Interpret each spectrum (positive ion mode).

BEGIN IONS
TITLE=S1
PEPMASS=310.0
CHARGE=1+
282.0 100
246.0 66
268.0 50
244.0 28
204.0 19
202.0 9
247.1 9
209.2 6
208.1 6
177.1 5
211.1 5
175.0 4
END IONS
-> Reads as inorganic or metal-containing ion. A better scan would help confirm this. tR 3327 s. Energy setting: 35.

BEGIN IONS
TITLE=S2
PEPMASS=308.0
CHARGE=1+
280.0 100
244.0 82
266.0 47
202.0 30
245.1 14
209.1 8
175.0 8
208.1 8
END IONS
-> Reads as inorganic or metal-containing ion. A better scan would help confirm this. tR 3328 s. Energy setting: 35.

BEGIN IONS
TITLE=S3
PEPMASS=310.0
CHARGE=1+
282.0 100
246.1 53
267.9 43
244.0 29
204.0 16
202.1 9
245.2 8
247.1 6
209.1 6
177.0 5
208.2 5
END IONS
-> Reads as inorganic or metal-containing ion. A better scan would help confirm this. tR 3328 s. Energy setting: 35.

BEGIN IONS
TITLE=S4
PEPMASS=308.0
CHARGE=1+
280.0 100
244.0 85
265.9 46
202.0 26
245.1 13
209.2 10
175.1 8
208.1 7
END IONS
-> Reads as inorganic or metal-containing ion. A better scan would help confirm this. tR 3329 s. Energy setting: 35.

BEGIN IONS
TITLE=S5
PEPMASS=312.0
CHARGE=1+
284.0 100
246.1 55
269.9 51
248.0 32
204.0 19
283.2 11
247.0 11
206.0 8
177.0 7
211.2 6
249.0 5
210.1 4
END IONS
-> Reads as inorganic or metal-containing ion. A better scan would help confirm this. tR 3330 s. Energy setting: 35.

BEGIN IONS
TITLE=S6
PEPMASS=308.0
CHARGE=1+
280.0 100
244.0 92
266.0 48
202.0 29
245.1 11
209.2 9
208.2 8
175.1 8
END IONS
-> Reads as inorganic or metal-containing ion. A better scan would help confirm this. tR 3331 s. Energy setting: 35.

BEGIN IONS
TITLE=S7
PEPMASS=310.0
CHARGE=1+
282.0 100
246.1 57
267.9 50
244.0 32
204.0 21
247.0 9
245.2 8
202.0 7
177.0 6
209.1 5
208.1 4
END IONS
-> Reads as inorganic or metal-containing ion. A better scan would help confirm this. tR 3331 s. Energy setting: 35.

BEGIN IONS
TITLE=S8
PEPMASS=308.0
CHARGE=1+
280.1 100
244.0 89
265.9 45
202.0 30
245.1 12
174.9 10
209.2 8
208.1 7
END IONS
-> Reads as inorganic or metal-containing ion. A better scan would help confirm this. tR 3332 s. Energy setting: 35.

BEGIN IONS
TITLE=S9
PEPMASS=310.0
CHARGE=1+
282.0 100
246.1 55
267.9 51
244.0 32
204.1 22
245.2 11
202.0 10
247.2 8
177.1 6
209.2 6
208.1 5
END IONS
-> Reads as inorganic or metal-containing ion. A better scan would help confirm this. tR 3332 s. Energy setting: 35.

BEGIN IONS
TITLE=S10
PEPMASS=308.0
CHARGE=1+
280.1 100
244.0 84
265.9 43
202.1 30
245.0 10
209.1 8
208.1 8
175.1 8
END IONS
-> Reads as inorganic or metal-containing ion. A better scan would help confirm this. tR 3334 s. Energy setting: 35.

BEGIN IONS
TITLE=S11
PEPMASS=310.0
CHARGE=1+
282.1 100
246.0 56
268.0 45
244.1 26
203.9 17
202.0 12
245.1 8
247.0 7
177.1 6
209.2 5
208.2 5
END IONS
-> Reads as inorganic or metal-containing ion. A better scan would help confirm this. tR 3334 s. Energy setting: 35.

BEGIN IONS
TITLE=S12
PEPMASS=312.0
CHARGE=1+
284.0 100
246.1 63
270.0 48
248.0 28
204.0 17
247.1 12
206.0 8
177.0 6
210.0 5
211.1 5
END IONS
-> Reads as inorganic or metal-containing ion. A better scan would help confirm this. tR 3334 s. Energy setting: 35.

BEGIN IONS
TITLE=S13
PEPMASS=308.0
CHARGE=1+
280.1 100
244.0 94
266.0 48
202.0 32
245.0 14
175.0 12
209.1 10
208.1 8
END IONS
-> Reads as inorganic or metal-containing ion. A better scan would help confirm this. tR 3335 s. Energy setting: 35.

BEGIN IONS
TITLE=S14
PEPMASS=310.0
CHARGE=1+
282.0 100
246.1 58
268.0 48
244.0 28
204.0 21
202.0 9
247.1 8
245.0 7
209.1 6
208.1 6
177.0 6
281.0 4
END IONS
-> Reads as inorganic or metal-containing ion. A better scan would help confirm this. tR 3335 s. Energy setting: 35.

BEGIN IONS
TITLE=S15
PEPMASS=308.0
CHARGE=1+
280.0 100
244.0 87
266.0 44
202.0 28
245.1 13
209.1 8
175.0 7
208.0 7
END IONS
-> Reads as inorganic or metal-containing ion. A better scan would help confirm this. tR 3336 s. Energy setting: 35.

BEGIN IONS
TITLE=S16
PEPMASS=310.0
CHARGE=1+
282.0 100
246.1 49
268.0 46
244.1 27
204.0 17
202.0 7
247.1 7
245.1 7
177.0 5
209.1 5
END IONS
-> Reads as inorganic or metal-containing ion. A better scan would help confirm this. tR 3337 s. Energy setting: 35.

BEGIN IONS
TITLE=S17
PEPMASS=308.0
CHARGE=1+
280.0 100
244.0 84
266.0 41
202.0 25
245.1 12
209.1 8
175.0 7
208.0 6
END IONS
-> Reads as inorganic or metal-containing ion. A better scan would help confirm this. tR 3338 s. Energy setting: 35.

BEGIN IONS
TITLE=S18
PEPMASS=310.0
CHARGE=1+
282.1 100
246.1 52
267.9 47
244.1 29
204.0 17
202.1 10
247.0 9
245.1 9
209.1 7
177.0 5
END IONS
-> Reads as inorganic or metal-containing ion. A better scan would help confirm this. tR 3338 s. Energy setting: 35.

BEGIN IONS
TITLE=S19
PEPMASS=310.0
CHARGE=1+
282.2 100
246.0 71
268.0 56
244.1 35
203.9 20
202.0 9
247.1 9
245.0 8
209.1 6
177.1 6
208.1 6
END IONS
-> Reads as inorganic or metal-containing ion. A better scan would help confirm this. tR 3339 s. Energy setting: 35.

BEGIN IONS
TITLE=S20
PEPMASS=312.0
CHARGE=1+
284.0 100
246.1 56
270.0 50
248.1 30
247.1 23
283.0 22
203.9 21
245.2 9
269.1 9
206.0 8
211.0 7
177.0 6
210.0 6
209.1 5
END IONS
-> Reads as inorganic or metal-containing ion. A better scan would help confirm this. tR 3340 s. Energy setting: 35.

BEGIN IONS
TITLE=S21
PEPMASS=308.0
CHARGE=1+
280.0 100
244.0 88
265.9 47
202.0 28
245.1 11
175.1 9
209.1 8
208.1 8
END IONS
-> Reads as inorganic or metal-containing ion. A better scan would help confirm this. tR 3341 s. Energy setting: 35.

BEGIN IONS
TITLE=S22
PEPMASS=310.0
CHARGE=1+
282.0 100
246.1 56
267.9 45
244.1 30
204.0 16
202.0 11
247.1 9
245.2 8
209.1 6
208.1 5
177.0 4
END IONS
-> Reads as inorganic or metal-containing ion. A better scan would help confirm this. tR 3341 s. Energy setting: 35.

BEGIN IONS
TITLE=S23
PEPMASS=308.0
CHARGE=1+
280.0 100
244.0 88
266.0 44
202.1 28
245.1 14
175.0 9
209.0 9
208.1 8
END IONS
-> Reads as metal adduct ion. tR 3342 s. Energy setting: 35.

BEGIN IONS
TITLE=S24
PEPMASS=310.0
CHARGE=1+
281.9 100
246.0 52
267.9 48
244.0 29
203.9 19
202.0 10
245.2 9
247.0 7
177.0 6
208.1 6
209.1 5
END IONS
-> Reads as inorganic or metal-containing ion. A better scan would help confirm this. tR 3342 s. Energy setting: 35.

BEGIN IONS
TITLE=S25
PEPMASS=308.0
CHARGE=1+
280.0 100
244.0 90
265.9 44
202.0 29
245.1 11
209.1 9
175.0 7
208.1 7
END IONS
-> Reads as inorganic or metal-containing ion. A better scan would help confirm this. tR 3344 s. Energy setting: 35.

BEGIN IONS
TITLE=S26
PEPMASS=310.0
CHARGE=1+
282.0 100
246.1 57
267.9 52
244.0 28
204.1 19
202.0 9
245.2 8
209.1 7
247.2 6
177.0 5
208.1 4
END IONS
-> Reads as inorganic or metal-containing ion. A better scan would help confirm this. tR 3344 s. Energy setting: 35.

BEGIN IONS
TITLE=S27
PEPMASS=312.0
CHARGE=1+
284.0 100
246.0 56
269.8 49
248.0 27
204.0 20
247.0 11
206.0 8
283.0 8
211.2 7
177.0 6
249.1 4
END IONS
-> Reads as inorganic or metal-containing ion. A better scan would help confirm this. tR 3344 s. Energy setting: 35.

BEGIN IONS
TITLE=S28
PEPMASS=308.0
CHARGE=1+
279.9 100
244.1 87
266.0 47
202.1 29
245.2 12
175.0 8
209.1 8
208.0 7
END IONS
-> Reads as inorganic or metal-containing ion. A better scan would help confirm this. tR 3345 s. Energy setting: 35.

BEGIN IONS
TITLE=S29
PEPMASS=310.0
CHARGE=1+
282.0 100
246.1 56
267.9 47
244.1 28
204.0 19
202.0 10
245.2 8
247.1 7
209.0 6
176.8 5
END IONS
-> Reads as inorganic or metal-containing ion. A better scan would help confirm this. tR 3345 s. Energy setting: 35.

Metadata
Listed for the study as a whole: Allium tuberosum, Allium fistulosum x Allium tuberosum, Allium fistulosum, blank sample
Acquired on: LTQ-FT (Thermo Fisher Scientific)
Sample: organism: Allium fistulosum x Allium tuberosum; cultivar: Nakamidori; tissue: leaf
Study: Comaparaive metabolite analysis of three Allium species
